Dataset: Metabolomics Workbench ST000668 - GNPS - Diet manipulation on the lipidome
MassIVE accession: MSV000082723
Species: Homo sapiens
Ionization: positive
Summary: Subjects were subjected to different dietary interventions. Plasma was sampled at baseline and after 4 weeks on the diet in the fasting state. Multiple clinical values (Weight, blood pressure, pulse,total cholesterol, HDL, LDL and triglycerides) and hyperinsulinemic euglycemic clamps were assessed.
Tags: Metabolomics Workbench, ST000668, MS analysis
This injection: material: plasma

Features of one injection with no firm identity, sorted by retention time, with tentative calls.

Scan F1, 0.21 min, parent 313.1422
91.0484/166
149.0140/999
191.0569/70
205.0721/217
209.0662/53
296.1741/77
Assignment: Tentative composition C19H21O4+. Some main peaks are unassigned, so the spectrum may be mixed.

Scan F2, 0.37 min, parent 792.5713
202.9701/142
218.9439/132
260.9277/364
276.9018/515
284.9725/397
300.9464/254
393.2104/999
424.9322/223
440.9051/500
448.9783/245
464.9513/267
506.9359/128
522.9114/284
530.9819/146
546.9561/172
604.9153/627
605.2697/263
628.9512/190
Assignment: Tentative composition C42H83NO10P+. Some main peaks are unassigned, so the spectrum may be mixed.

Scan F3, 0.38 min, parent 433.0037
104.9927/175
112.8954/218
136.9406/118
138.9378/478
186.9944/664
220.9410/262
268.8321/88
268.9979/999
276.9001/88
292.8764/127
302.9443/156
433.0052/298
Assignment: Probably not a sample metabolite as such: salt cluster ion, C10H15O10Na6+. Estimated probability 0.83.
